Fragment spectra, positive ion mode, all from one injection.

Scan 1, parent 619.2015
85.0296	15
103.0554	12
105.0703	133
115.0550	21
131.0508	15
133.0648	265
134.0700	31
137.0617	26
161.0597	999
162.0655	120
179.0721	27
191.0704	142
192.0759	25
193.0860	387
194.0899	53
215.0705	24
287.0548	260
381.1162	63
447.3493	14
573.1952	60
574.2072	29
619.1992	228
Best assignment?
C28H36NaO14+; most likely C28H36O14 as [M+Na]+. No structure assigned. Confidence 0.77. tR 3.0 min.
Peak formulas, by exact mass: 619.1992 C28H36NaO14+ precursor; 573.1952 C27H34NaO12+ loss of CH2O2; 381.1162 C16H22NaO9+; 193.0860 C11H13O3+; 191.0704 C11H11O3+; 161.0597 C10H9O2+; 133.0648 C9H9O+; 105.0703 C8H9+

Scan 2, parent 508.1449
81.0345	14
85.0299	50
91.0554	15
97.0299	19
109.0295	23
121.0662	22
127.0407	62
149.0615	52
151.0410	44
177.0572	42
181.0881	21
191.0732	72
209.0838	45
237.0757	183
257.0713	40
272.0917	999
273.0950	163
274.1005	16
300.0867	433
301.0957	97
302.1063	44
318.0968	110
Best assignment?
Tentative composition C23H26NO12+. Confidence 0.81. tR 3.2 min.
Peak formulas, by exact mass: 318.0968 C16H16NO6+; 300.0867 C16H14NO5+; 272.0917 C15H14NO4+; 237.0757 C12H13O5+

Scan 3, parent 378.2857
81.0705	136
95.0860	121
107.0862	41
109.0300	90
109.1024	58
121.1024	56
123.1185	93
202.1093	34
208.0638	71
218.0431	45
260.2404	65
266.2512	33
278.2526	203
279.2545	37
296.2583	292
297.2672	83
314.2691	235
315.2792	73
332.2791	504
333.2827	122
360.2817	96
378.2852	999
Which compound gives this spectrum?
Tentative formulas, best first: C19H40NO6+ 0.80. If right, neutral C19H39NO6, [M+H]+. Assuming C19H40NO6+: fragments: 332.2791 C18H38NO4+, 314.2691 C18H36NO3+, 296.2583 C18H34NO2+, 121.1024 C9H13+, 109.1024 C8H13+, 107.0862 C8H11+, 95.0860 C7H11+, 81.0705 C6H9+. tR 3.1 min.

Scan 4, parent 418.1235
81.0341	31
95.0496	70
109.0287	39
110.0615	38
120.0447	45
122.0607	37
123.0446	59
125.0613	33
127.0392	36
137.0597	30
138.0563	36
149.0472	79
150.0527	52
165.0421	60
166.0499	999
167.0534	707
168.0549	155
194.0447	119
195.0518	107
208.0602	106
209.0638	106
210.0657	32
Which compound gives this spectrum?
By mass alone: 123.0446 C7H7O2+, 95.0496 C6H7O+. tR 2.8 min.

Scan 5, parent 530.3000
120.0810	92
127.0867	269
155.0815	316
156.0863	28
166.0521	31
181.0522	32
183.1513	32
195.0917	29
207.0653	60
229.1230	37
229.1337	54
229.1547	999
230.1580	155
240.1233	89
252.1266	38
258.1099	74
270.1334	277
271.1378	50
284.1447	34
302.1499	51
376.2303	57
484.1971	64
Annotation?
[M+H]+ of C27H39N5O6; a weak lead is CCC(C)C(NC(=O)C1CCCN1C(=O)C(Cc1ccccc1)NC(=O)C1CCCN1C(=O)CN)C(=O)O or something close to it. Class: Polypeptides. Confidence 0.52. tR 2.9 min.
Peak formulas, by exact mass: 302.1499 C16H20N3O3+; 270.1334 C13H20NO5+; 258.1099 C10H16N3O5+; 240.1233 C12H18NO4+; 229.1547 C11H21N2O3+; 229.1337 C14H17N2O+; 207.0653 C11H11O4+; 155.0815 C7H11N2O2+; 127.0867 C6H11N2O+; 120.0810 C8H10N+
Chance of each structure for C27H39N5O6 [M+H]+: CCC(C)C(NC(=O)C1CCCN1C(=O)C(Cc1ccccc1)NC(=O)C1CCCN1C(=O)CN)C(=O)O, p=0.20; CC(C)CC(NC(=O)C1CCCN1C(=O)C(Cc1ccccc1)NC(=O)C1CCCN1C(=O)CN)C(=O)O, p=0.13; other, p=0.67

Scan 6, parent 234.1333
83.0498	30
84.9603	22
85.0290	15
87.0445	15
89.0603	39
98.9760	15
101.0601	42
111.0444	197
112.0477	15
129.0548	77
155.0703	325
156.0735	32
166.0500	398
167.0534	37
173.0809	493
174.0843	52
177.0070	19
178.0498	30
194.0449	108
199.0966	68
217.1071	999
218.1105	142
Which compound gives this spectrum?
[M+NH4]+ of C10H16O5; a weak lead is Lactone G (AA-DEG), O=C1CCCCC(=O)OCCOCCO1 or something close to it. Confidence 0.54. tR 2.2 min.
Peak formulas, by exact mass: 217.1071 C10H17O5+ loss of NH3; 199.0966 C10H15O4+ loss of H2O + NH3; 173.0809 C8H13O4+ loss of C2H7NO; 155.0703 C8H11O3+ loss of C2H9NO2; 129.0548 C6H9O3+; 111.0444 C6H7O2+; 101.0601 C5H9O2+
Chance of each structure for C10H16O5 [M+NH4]+: Lactone G (AA-DEG), O=C1CCCCC(=O)OCCOCCO1, p=0.30; 9,10-dimethyl-1,4,7-trioxacycloundecane-8,11-dione, CC1C(=O)OCCOCCOC(=O)C1C, p=0.04; other, p=0.66

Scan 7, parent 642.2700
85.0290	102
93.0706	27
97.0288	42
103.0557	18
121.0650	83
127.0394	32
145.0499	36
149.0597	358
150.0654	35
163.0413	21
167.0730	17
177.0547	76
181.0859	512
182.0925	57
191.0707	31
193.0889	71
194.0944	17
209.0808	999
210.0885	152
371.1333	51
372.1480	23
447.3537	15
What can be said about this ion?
By mass alone: 121.0650 C8H9O+, 85.0290 C4H5O2+. tR 2.2 min.

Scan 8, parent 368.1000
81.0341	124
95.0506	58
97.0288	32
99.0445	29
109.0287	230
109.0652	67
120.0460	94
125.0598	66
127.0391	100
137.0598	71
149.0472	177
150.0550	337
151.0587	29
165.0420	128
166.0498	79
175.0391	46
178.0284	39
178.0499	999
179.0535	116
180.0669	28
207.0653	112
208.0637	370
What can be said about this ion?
By mass alone: 109.0652 C7H9O+, 109.0287 C6H5O2+, 81.0341 C5H5O+. Tentative formulas, best first: C13H22NO9S+ 0.20. tR 2.4 min.

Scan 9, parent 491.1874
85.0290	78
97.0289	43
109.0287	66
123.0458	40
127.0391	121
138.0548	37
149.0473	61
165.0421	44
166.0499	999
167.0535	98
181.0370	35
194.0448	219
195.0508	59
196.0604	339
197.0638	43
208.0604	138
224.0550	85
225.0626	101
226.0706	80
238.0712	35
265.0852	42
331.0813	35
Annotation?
By mass alone: 109.0287 C6H5O2+, 85.0290 C4H5O2+. tR 2.7 min.

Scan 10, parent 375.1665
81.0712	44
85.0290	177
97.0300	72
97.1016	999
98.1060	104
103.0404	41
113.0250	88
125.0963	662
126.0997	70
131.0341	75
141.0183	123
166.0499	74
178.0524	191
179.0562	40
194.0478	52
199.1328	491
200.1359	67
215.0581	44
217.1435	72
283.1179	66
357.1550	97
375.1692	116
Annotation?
Tentative formulas, best first: C18H23N4O5+ 0.69. If right, neutral C18H22N4O5, [M+H]+. Assuming C18H23N4O5+: fragments: 357.1550 C18H21N4O4+, 199.1328 C11H19O3+, 166.0499 C8H8NO3+, 141.0183 C6H5O4+, 131.0341 C5H7O4+, 125.0963 C8H13O+, 97.1016 C7H13+, 85.0290 C4H5O2+. tR 2.9 min.

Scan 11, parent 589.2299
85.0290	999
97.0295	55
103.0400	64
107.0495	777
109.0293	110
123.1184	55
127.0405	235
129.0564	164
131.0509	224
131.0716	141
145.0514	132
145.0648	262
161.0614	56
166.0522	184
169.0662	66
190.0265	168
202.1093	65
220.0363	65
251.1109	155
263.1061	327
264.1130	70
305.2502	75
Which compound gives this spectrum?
By mass alone: 145.0514 C7H5N4+, 109.0293 C6H5O2+, 107.0495 C7H7O+, 103.0400 C4H7O3+, 85.0290 C4H5O2+. tR 3.2 min.

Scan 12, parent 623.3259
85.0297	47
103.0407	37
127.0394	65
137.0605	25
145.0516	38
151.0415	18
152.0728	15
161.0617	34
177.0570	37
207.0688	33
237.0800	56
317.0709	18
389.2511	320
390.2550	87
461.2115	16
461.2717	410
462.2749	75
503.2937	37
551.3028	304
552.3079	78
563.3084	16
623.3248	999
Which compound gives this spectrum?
By mass alone: 137.0605 C8H9O2+, 127.0394 C6H7O3+. tR 3.2 min.

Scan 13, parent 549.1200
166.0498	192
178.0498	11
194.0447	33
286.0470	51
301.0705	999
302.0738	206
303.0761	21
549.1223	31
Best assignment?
[M+H]+ of C25H24O14; a weak lead is Luteolin 4'-methyl ether 7-(6''-malonylglucoside), COc1ccc(-c2cc(=O)c3c(O)cc(OC4OC(COC(=O)CC(=O)O)C(O)C(O)C4O)cc3o2)cc1O or something close to it. Confidence 0.51. tR 2.5 min.
Peak formulas, by exact mass: 549.1223 C25H25O14+ precursor; 301.0705 C16H13O6+

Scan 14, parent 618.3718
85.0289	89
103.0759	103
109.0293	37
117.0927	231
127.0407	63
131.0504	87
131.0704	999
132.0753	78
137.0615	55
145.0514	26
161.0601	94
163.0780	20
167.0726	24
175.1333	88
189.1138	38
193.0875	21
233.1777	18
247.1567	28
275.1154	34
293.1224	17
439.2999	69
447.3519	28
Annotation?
By mass alone: 103.0759 C5H11O2+, 85.0289 C4H5O2+. tR 3.2 min.

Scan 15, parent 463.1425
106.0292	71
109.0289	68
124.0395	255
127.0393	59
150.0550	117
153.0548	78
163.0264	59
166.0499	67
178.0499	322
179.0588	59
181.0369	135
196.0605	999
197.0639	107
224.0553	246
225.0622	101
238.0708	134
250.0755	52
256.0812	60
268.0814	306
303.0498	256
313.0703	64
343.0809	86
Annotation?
By mass alone: 127.0393 C6H7O3+, 109.0289 C6H5O2+. tR 2.6 min.

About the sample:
Sample origin: Zea mays
Acquired on: Q-Exactive
Method: Q-Exactive LC-MS/MS
Health: healthy
Title: 3D-Maize I
Repository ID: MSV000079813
